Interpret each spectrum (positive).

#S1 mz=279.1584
95.115 <3> 139.091 <3> 149.023 <100>(C8H5O3+) 191.104 <3> 261.224 <2> 279.156 <13>(precursor)
Likely formula C16H22O4 ([M+H]+, ion C16H23O4+). Likely class: Benzene and substituted derivatives. tR 31.0 min.
Possible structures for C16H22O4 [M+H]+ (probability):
- Dibutyl phthalate, CCCCOC(=O)c1ccccc1C(=O)OCCCC 27%
- Diisobutyl phthalate, CC(C)COC(=O)c1ccccc1C(=O)OCC(C)C 8%
- Octyl hydrogen phthalate, CCCCCCCCOC(=O)c1ccccc1C(=O)O 7%
- something else 58%

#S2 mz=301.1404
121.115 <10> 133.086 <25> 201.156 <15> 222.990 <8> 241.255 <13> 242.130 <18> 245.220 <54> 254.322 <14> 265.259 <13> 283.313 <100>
Ion formula probably C16H22NaO4+. This scan alone may not settle the call. Some main peaks are unassigned, so the spectrum may be mixed. tR 31.1 min.

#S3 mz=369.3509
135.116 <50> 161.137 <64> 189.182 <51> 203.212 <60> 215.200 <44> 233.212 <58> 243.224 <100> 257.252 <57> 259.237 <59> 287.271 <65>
The ion is C27H45+. This scan alone may not settle the call. Some main peaks are unassigned, so the spectrum may be mixed. tR 31.1 min.

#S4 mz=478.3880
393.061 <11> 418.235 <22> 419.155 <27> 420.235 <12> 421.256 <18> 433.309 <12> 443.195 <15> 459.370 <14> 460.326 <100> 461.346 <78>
Ion formula probably C29H52NO4+. Some main peaks are unassigned, so the spectrum may be mixed. tR 31.6 min.

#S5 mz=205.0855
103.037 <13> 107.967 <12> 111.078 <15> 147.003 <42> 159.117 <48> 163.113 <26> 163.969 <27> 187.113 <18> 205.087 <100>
Ion formula probably C12H13O3+. This scan alone may not settle the call. tR 30.8 min.

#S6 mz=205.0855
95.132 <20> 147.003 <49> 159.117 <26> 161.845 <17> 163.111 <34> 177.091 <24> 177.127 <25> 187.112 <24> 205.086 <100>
Ion formula probably C12H13O3+. This scan alone may not settle the call. tR 30.6 min.

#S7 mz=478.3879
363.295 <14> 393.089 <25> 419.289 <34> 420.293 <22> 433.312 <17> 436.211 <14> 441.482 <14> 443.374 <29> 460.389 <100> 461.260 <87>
Ion formula probably C29H52NO4+. Some main peaks are unassigned, so the spectrum may be mixed. tR 31.4 min.

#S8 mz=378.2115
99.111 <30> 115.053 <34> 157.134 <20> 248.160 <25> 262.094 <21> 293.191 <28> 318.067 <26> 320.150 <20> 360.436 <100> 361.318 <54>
No confident formula. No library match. tR 31.3 min.

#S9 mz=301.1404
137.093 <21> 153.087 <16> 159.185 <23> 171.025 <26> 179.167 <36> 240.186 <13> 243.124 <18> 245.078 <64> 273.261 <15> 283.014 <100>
Ion formula probably C16H22NaO4+. tR 31.3 min.

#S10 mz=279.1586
91.905 <2> 129.152 <3> 149.023 <100>(C8H5O3+) 182.109 <3> 271.295 <3> 279.156 <16>(precursor)
Likely formula C16H22O4 ([M+H]+, ion C16H23O4+). Likely class: Benzene and substituted derivatives. tR 31.3 min.
Possible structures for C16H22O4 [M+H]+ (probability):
- Diisobutyl phthalate, CC(C)COC(=O)c1ccccc1C(=O)OCC(C)C 27%
- Dibutyl phthalate, CCCCOC(=O)c1ccccc1C(=O)OCCCC 7%
- Octyl hydrogen phthalate, CCCCCCCCOC(=O)c1ccccc1C(=O)O 6%
- something else 60%

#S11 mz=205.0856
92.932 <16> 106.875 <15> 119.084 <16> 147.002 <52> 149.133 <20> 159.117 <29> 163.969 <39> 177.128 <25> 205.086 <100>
Ion formula probably C12H13O3+. This scan alone may not settle the call. tR 31.3 min.

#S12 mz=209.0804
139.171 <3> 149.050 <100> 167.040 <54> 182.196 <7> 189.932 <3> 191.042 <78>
The ion is C11H13O4+. This scan alone may not settle the call. Some main peaks are unassigned, so the spectrum may be mixed. tR 30.8 min.

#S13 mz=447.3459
97.065 <23>(C6H9O+) 99.044 <9>(C5H7O2+) 113.060 <8>(C6H9O2+) 115.076 <14>(C6H11O2+) 149.023 <100>(C8H5O3+) 150.027 <39> 169.085 <13>(C9H13O3+) 249.993 <16> 288.045 <12> 306.057 <14>
Tentatively Didecyl phthalate, CCCCCCCCCCOC(=O)c1ccccc1C(=O)OCCCCCCCCCC or a related isomer (C28H46O4, [M+H]+). Likely class: Benzene and substituted derivatives. tR 30.7 min.
Possible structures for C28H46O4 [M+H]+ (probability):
- Didecyl phthalate, CCCCCCCCCCOC(=O)c1ccccc1C(=O)OCCCCCCCCCC 10%
- bis(2-propylheptyl) benzene-1,2-dicarboxylate, CCCCCC(CCC)COC(=O)c1ccccc1C(=O)OCC(CCC)CCCCC 7%
- something else 83%

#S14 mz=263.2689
104.992 <31> 132.138 <100>(C7H18NO+) 180.979 <2> 245.152 <2> 245.227 <4>
Ion formula probably C14H35N2O2+. tR 31.0 min.

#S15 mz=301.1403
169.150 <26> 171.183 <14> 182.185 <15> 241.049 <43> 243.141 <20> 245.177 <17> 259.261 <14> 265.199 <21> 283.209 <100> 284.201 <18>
The ion is C16H22NaO4+. This ion alone may not settle the call. Some main peaks are unassigned, so the spectrum may be mixed. tR 31.0 min.

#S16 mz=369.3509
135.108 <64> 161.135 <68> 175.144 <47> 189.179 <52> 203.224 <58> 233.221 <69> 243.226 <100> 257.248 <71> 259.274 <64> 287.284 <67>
Ion formula probably C27H45+. This scan alone may not settle the call. Some main peaks are unassigned, so the spectrum may be mixed. tR 31.3 min.

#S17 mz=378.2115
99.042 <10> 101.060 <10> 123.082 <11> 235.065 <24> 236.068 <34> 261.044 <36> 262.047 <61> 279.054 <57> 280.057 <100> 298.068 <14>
Ion formula probably C17H32NO8+. This spectrum alone may not be enough to confirm it. tR 31.3 min.

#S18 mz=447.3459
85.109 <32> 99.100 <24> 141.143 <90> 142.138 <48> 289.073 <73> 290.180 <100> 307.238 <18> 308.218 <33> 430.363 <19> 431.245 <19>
The ion is C28H47O4+. This scan alone may not settle the call. Some main peaks are unassigned, so the spectrum may be mixed. tR 30.7 min.

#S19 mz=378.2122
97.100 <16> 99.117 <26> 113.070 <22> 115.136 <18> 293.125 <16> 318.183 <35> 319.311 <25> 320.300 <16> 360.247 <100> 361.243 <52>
Small ions: 99.117 C7H15+. No confident formula. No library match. tR 30.7 min.

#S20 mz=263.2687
104.992 <28> 132.138 <100>(C7H18NO+) 245.227 <3>
Ion formula probably C14H35N2O2+. tR 31.2 min.

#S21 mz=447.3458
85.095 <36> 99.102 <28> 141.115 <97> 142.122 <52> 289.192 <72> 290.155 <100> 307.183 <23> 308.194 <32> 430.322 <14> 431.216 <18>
Ion formula probably C28H47O4+. This scan alone may not settle the call. Some main peaks are unassigned, so the spectrum may be mixed. tR 31.3 min.

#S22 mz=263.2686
104.992 <33> 132.138 <100>(C7H18NO+) 180.978 <3> 245.152 <2> 245.226 <4>
Ion formula probably C14H35N2O2+. tR 31.6 min.

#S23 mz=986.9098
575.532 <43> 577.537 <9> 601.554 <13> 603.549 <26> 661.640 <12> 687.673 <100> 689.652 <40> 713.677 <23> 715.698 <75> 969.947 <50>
Ion formula probably C63H120NO6+. tR 30.3 min.

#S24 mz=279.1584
100.012 <3> 149.023 <100>(C8H5O3+) 161.058 <2> 219.869 <3> 254.965 <3> 270.290 <3> 279.155 <18>
Likely formula C16H22O4 ([M+H]+, ion C16H23O4+). Likely class: Benzene and substituted derivatives. tR 30.6 min.
Possible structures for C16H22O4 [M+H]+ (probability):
- Dibutyl phthalate, CCCCOC(=O)c1ccccc1C(=O)OCCCC 29%
- Diisobutyl phthalate, CC(C)COC(=O)c1ccccc1C(=O)OCC(C)C 8%
- Octyl hydrogen phthalate, CCCCCCCCOC(=O)c1ccccc1C(=O)O 7%
- something else 56%

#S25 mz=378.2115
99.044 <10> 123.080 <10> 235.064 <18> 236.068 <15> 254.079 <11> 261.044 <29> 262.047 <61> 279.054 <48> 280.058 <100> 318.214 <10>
Small ions: 123.080 C8H11O+, 99.044 C5H7O2+. No confident formula. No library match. tR 30.9 min.

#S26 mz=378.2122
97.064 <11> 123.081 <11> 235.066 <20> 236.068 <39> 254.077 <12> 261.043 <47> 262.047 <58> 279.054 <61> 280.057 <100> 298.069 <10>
Small ions: 123.081 C8H11O+, 97.064 C6H9O+. No confident formula. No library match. tR 30.7 min.

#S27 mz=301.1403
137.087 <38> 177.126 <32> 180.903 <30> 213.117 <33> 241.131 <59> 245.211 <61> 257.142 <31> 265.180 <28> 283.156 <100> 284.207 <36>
Ion formula probably C16H22NaO4+. This scan alone may not settle the call. Some main peaks are unassigned, so the spectrum may be mixed. tR 31.7 min.

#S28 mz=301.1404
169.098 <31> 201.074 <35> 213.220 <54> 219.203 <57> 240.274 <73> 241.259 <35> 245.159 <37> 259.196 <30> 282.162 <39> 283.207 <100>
Ion formula probably C16H22NaO4+. This scan alone may not settle the call. Some main peaks are unassigned, so the spectrum may be mixed. tR 30.5 min.

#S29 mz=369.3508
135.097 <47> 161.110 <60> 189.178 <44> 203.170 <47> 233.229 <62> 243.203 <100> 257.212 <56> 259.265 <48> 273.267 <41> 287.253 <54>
The ion is C27H45+. This scan alone may not settle the call. Some main peaks are unassigned, so the spectrum may be mixed. tR 30.5 min.

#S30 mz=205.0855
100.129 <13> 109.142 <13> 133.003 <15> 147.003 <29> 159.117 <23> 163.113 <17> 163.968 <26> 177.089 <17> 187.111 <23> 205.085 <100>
Ion formula probably C12H13O3+. This scan alone may not settle the call. tR 31.5 min.

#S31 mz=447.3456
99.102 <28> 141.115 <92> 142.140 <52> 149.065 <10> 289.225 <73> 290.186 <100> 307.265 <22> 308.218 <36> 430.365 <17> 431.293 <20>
Ion formula probably C28H47O4+. Some main peaks are unassigned, so the spectrum may be mixed. tR 31.7 min.

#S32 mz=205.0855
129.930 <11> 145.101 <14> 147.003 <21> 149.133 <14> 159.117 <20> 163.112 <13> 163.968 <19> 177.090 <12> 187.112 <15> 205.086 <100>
Ion formula probably C12H13O3+. This scan alone may not settle the call. tR 31.7 min.

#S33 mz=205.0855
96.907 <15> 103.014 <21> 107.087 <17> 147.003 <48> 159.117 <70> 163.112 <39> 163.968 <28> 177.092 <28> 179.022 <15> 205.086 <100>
Ion formula probably C12H13O3+. This scan alone may not settle the call. tR 31.0 min.

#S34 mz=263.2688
104.992 <27> 132.138 <100>(C7H18NO+) 245.226 <3>
Ion formula probably C14H35N2O2+. tR 30.6 min.

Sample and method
Species: Homo sapiens
Mass spectrometer: LTQ Orbitrap Velos
Time: 72 h
Material: hepatocarcinoma cell line cells
Treatment: mock infection (no virus)
Extract: chloroform/methanol lipid phase (MPLEx)
Method: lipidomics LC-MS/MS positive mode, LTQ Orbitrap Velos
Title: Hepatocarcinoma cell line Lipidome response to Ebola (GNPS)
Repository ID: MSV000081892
